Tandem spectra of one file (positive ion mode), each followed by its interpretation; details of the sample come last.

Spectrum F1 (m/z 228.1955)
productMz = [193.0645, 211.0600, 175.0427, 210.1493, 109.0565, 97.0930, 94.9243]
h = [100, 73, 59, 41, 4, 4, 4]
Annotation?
Best ion formula, uncertain: C13H26NO2+. Some main peaks are unassigned, so the spectrum may be mixed. Observed at 4227 s. Energy setting: 35.

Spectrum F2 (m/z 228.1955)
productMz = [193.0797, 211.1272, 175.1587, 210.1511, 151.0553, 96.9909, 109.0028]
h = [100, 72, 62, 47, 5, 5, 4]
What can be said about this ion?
Best ion formula, uncertain: C13H26NO2+. Some main peaks are unassigned, so the spectrum may be mixed. Observed at 4229 s. Energy setting: 35.

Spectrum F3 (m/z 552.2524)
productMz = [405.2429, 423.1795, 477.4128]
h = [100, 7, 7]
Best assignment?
Candidate ion formulas, none certain: C30H38N3O5S+ (score 0.11, explains 61%). Observed at 4232 s. Energy setting: 35.

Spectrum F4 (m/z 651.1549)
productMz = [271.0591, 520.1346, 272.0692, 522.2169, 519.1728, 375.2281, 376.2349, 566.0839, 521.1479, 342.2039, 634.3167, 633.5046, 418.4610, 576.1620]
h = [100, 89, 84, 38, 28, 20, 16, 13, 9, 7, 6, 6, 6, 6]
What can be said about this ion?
Best ion formula, uncertain: C29H31O17+. (p = 0.57). Observed at 4237 s. Energy setting: 35.
Peak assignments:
520.1346 C28H24O10+•
272.0692 C15H12O5+•
271.0591 C15H11O5+

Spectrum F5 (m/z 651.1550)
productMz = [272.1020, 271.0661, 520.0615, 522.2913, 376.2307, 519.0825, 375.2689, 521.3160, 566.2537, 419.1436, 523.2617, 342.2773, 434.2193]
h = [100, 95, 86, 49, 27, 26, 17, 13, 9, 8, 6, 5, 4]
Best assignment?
Composition C29H31O17+; not identified further. This scan alone may not settle the call. Observed at 4240 s. Energy setting: 35.

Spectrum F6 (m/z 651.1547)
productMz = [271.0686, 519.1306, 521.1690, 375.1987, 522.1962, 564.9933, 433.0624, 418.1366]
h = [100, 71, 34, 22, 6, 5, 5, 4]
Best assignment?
Composition C29H31O17+; not identified further. This scan alone may not settle the call. Observed at 4241 s. Energy setting: 35.

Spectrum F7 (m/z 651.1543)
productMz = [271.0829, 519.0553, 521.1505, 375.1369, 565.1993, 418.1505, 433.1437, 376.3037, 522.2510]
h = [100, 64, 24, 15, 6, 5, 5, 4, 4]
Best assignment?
Composition C29H31O17+; not identified further. This scan alone may not settle the call. Observed at 4243 s. Energy setting: 35.

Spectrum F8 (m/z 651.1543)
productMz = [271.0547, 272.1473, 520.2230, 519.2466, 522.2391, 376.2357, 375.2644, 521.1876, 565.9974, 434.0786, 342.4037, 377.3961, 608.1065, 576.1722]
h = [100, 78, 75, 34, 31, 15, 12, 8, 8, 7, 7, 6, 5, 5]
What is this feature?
Composition C29H31O17+; not identified further. This scan alone may not settle the call. Some main peaks are unassigned, so the spectrum may be mixed. Observed at 4243 s. Energy setting: 35.

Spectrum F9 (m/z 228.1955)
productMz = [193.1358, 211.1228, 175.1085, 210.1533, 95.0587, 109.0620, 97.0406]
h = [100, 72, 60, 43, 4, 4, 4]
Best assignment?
Best ion formula, uncertain: C13H26NO2+. Some main peaks are unassigned, so the spectrum may be mixed. Observed at 4253 s. Energy setting: 35.

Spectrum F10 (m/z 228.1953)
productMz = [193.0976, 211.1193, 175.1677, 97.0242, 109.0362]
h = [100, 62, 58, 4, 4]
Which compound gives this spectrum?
Best ion formula, uncertain: C13H26NO2+. Some main peaks are unassigned, so the spectrum may be mixed. The spectrum may be mixed. Observed at 4255 s. Energy setting: 35.

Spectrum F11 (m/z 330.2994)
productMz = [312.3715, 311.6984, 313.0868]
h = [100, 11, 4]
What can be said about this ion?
Best ion formula, uncertain: C19H40NO3+. This scan alone may not settle the call. Some main peaks are unassigned, so the spectrum may be mixed. Observed at 4260 s. Energy setting: 35.

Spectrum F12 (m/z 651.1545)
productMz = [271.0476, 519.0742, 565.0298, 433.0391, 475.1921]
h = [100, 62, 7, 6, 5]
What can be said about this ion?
Composition C29H31O17+; not identified further. This scan alone may not settle the call. Some main peaks are unassigned, so the spectrum may be mixed. Observed at 4264 s. Energy setting: 35.

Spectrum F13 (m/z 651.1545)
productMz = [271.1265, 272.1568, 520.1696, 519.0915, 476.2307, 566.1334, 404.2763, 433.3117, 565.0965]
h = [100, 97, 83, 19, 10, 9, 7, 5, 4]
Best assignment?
Composition C29H31O17+; not identified further. This scan alone may not settle the call. Some main peaks are unassigned, so the spectrum may be mixed. Observed at 4264 s. Energy setting: 35.

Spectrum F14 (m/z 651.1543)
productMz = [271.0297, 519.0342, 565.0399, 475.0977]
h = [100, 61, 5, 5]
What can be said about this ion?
Composition C29H31O17+; not identified further. This scan alone may not settle the call. (p = 0.98). Observed at 4266 s. Energy setting: 35.
Peak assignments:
271.0297 C7H11O11+

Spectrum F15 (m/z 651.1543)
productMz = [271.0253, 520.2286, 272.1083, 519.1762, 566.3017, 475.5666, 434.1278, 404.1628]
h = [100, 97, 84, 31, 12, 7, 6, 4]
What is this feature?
Composition C29H31O17+; not identified further. This scan alone may not settle the call. Observed at 4268 s. Energy setting: 35.

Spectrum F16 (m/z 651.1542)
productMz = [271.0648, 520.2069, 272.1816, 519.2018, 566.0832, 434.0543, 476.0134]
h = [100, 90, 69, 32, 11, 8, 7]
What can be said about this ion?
Composition C29H31O17+; not identified further. This scan alone may not settle the call. Some main peaks are unassigned, so the spectrum may be mixed. Observed at 4270 s. Energy setting: 35.

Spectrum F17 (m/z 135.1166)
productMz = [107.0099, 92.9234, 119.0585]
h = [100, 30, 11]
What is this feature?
Composition C10H15+; not identified further. This scan alone may not settle the call. Some main peaks are unassigned, so the spectrum may be mixed. Observed at 4276 s. Energy setting: 35.

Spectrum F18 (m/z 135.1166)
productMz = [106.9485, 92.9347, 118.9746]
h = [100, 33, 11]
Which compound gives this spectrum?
Composition C10H15+; not identified further. This scan alone may not settle the call. Some main peaks are unassigned, so the spectrum may be mixed. The spectrum may be mixed. Observed at 4278 s. Energy setting: 35.

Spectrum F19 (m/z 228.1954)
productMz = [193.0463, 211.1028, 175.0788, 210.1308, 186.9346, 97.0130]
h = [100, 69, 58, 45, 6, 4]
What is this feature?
Best ion formula, uncertain: C13H26NO2+. Some main peaks are unassigned, so the spectrum may be mixed. Observed at 4281 s. Energy setting: 35.

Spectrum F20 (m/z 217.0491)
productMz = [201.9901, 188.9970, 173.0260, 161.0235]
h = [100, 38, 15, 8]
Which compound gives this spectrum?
Composition C12H9O4+; not identified further. This scan alone may not settle the call. Some main peaks are unassigned, so the spectrum may be mixed. The spectrum may be mixed. Observed at 4284 s. Energy setting: 35.

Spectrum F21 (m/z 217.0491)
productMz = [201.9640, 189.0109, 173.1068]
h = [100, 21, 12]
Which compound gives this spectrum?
Composition C12H9O4+; not identified further. This scan alone may not settle the call. Some main peaks are unassigned, so the spectrum may be mixed. Observed at 4286 s. Energy setting: 35.

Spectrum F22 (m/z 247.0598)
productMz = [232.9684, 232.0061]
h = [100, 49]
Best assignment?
Composition C13H11O5+; not identified further. This scan alone may not settle the call. Some main peaks are unassigned, so the spectrum may be mixed. Observed at 4287 s. Energy setting: 35.

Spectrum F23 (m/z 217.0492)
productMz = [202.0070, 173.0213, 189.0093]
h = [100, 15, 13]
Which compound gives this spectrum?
Composition C12H9O4+; not identified further. This scan alone may not settle the call. Some main peaks are unassigned, so the spectrum may be mixed. Observed at 4288 s. Energy setting: 35.

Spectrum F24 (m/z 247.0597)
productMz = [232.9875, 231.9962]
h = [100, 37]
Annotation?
Composition C13H11O5+; not identified further. This scan alone may not settle the call. Some main peaks are unassigned, so the spectrum may be mixed. Observed at 4288 s. Energy setting: 35.

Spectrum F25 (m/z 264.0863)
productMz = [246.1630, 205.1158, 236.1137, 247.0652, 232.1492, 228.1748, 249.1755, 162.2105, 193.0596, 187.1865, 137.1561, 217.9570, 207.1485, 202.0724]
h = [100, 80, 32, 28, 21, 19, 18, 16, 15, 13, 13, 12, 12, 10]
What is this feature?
Best ion formula, uncertain: C13H14NO5+. This ion alone may not settle the call. Some main peaks are unassigned, so the spectrum may be mixed. Observed at 4289 s. Energy setting: 35.

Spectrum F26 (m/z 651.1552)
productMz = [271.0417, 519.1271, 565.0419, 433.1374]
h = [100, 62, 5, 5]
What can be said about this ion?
Composition C29H31O17+; not identified further. This scan alone may not settle the call. Observed at 4290 s. Energy setting: 35.

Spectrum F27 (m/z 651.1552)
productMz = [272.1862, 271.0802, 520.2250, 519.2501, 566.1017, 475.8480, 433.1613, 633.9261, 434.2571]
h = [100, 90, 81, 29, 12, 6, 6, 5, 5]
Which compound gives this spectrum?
Composition C29H31O17+; not identified further. This scan alone may not settle the call. Some main peaks are unassigned, so the spectrum may be mixed. Observed at 4291 s. Energy setting: 35.

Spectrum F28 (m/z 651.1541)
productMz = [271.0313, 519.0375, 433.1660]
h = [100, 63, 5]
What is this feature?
Composition C29H31O17+; not identified further. This scan alone may not settle the call. Observed at 4292 s. Energy setting: 35.

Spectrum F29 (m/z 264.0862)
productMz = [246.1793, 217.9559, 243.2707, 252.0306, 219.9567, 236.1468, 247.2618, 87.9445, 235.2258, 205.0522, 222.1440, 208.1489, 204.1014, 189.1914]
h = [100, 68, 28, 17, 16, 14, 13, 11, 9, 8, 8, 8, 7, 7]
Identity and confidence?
Composition C13H14NO5+; not identified further. This ion alone may not settle the call. Some main peaks are unassigned, so the spectrum may be mixed. Observed at 4292 s. Energy setting: 35.

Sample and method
Listed for the study as a whole: Petroselinum crispum, blank sample
Acquired on: LTQ-FT (Thermo Fisher Scientific)
Sample: tissue: shoot; organism: Petroselinum crispum; treatment: greenhouse grown, 34S labeled; cultivar: Paramount
Title: LC-MS analysis of parsley
